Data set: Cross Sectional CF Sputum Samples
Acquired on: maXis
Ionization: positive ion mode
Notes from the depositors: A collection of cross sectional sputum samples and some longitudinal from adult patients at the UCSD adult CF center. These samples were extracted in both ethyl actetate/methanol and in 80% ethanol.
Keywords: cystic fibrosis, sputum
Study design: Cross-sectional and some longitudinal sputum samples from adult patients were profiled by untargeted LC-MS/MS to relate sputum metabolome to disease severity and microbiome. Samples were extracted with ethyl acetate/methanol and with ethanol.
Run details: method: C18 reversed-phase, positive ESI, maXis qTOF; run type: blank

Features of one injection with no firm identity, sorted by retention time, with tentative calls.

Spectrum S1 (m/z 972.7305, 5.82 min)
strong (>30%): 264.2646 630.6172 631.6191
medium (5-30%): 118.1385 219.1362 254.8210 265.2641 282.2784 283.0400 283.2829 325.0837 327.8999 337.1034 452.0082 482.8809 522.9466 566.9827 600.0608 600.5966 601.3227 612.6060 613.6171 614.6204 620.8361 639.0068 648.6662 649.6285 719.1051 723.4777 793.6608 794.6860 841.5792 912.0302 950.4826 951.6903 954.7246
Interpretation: Lipid Hex2Cer 42:2;O2 (C54H101NO13, [M+H]+); chains and positions are not fixed.

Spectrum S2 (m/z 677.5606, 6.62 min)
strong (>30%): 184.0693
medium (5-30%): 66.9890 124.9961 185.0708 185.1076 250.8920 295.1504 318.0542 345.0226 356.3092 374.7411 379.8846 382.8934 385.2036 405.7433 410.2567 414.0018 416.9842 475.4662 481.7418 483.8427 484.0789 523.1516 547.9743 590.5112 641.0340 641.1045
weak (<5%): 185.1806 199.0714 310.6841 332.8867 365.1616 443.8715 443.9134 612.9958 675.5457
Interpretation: Tentative composition C37H78N2O6P+.

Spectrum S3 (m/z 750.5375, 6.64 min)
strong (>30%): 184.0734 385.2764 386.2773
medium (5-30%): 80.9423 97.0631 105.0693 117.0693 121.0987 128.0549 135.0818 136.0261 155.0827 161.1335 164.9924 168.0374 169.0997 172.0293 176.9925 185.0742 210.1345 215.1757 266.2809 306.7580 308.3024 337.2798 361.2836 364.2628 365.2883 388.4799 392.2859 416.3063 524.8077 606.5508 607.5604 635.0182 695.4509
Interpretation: Small ions: 161.1335 C12H17+, 117.0693 C9H9+, 105.0693 C8H9+. No confident formula. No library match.

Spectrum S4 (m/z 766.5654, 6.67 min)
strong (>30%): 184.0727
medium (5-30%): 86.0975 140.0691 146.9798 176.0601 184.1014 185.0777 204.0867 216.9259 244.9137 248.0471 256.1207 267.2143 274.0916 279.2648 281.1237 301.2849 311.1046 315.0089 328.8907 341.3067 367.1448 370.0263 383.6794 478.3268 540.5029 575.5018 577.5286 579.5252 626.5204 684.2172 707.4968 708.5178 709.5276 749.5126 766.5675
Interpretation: Small ions: 86.0975 C5H12N+. No confident formula. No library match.

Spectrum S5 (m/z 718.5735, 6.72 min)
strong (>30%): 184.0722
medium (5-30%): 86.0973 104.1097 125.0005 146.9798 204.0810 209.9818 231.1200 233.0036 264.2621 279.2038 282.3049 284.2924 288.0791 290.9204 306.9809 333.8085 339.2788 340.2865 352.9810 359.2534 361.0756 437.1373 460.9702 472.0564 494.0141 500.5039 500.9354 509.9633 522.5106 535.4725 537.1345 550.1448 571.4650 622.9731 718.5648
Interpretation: Probably PC O-32:1, C40H80NO7P, as [M+H]+.

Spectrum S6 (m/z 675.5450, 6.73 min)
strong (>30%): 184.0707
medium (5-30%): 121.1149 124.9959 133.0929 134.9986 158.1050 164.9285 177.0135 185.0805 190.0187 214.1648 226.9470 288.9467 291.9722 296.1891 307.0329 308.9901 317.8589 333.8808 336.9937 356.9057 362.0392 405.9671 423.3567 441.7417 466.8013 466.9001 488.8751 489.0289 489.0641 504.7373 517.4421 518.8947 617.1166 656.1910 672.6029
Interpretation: Tentative composition C37H76N2O6P+.

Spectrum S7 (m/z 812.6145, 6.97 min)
strong (>30%): 184.0721
medium (5-30%): 92.0017 113.8800 128.9540 138.0530 143.0087 143.8229 146.9822 173.0894 183.1463 185.0780 204.0781 [C8H15NO3P+] 207.9976 216.9229 247.2430 [C18H31+] 264.2649 279.2668 [C19H35O+] 332.9481 362.2736 459.0428 494.8846 545.9345 602.1809 604.5443 [C35H75NO4P+] 609.5009 [C37H70O4P+] 627.5392 629.5560 630.5275 631.5412 754.5264 782.5594 793.6720 808.5803 809.5414 809.7571 812.6102 [C46H87NO8P+ (precursor)]
Interpretation: Probably PC 38:3, C46H86NO8P, as [M+H]+.

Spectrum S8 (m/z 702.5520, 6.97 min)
strong (>30%): 184.0713
medium (5-30%): 57.0173 81.0675 82.9776 86.0936 96.0922 104.1076 [C5H14NO+] 124.9997 [C2H6O4P+] 146.9822 147.0063 155.0083 162.0715 166.1383 183.0630 185.0740 208.8913 280.2643 [C18H34NO+] 311.2553 315.9975 334.0408 338.2834 339.2926 339.3518 340.2921 448.8818 470.9252 476.2377 487.7902 563.5519 [C36H71N2O2+] 640.4800 [C35H67N3O5P+ (C3H10O lost)]
weak (<5%): 133.0883 177.9882 268.9588 360.2411 562.5607 603.5183
Interpretation: A weak lead: SM 33:3;O2, C38H73N2O6P, [M+NH4]+.

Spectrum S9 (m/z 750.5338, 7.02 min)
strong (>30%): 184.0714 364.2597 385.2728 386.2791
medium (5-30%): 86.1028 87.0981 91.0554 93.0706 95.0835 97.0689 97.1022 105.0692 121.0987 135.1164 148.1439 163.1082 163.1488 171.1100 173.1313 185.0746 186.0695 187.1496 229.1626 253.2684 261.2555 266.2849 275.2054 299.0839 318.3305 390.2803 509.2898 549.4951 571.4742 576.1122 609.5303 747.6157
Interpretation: Small ions: 163.1488 C12H19+, 148.1439 C6H18N3O+, 135.1164 C10H15+, 105.0692 C8H9+, 97.1022 C7H13+, 93.0706 C7H9+. No confident formula. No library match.

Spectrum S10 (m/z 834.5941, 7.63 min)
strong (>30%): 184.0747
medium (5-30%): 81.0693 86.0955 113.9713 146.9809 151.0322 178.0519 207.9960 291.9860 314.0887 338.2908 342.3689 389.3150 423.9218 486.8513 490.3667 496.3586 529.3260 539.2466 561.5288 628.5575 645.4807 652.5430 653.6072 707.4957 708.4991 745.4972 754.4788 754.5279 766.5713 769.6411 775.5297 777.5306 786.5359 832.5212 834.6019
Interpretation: Small ions: 86.0955 C5H12N+, 81.0693 C6H9+. No confident formula. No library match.

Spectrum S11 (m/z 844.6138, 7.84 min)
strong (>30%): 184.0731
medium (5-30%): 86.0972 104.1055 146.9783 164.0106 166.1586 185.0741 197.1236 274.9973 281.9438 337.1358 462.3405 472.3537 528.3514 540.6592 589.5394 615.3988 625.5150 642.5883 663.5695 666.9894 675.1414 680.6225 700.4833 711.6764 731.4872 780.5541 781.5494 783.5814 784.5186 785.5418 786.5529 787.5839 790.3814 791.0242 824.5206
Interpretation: Mass differences fit C3H9N to 785.5418. Small ions: 166.1586 C11H20N+, 86.0972 C5H12N+. No confident formula. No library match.

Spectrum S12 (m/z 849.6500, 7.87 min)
strong (>30%): 184.0723
medium (5-30%): 72.9857 136.8688 159.9650 185.0764 273.2430 [C16H33O3+] 299.2794 301.2119 [C15H29N2O4+] 330.9301 366.1468 383.2932 451.9779 564.4238 576.5115 587.5523 614.2648 662.6324 675.5338 695.4412 733.6122 766.5653 780.5554 781.5473 782.5703 786.6047 [C47H83N2O5P+•] 787.5425 787.5750 [C46H80N2O6P+ (C3H10O lost)] 788.6105 [C48H85O6P+•] 791.5063 792.5841 793.5139 794.4886 807.9943 818.6912 845.5848 846.6231
Interpretation: A weak lead: SM 44:6;O3, C49H89N2O7P, [M+H]+.

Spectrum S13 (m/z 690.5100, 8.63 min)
strong (>30%): 184.0730 549.4886 [C35H65O4+]
medium (5-30%): 65.0877 137.0994 149.1350 161.9527 184.1042 185.0774 221.1390 237.2222 [C16H29O+] 253.2717 280.2635 [C18H34NO+] 285.2418 [C17H33O3+] 286.2432 327.2488 337.1036 [C13H22O8P+] 409.1057 454.2978 459.2816 546.9741 549.6647 550.4943 551.5092 553.4744 [C34H66O3P+] 651.4897 651.8449
Interpretation: Tentative composition C37H73NO8P+. Class: Glycerophospholipids.

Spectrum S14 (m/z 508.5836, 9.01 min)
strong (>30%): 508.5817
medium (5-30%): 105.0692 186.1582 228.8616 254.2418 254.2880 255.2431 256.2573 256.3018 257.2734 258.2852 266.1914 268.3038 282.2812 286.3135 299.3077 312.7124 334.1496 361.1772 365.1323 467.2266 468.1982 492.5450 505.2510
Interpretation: Tentative composition C35H74N+. A better scan would help confirm this. Much of the strong signal is not assigned to this ion.

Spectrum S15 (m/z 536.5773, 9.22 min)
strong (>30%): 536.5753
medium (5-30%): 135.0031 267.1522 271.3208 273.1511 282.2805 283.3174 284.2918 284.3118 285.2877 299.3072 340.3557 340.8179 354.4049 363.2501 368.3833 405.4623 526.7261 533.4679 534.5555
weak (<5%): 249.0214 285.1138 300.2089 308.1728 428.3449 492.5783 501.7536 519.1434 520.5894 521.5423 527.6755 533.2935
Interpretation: Tentative composition C36H74NO+.

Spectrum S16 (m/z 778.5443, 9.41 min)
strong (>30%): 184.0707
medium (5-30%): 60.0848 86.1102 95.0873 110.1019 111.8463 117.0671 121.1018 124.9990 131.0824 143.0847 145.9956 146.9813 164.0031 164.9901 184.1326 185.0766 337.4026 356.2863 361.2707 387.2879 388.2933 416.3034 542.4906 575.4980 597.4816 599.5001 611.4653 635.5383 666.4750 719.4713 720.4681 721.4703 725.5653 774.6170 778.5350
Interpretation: Mass differences fit C3H9N to 719.4713. Small ions: 121.1018 C9H13+. No confident formula. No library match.
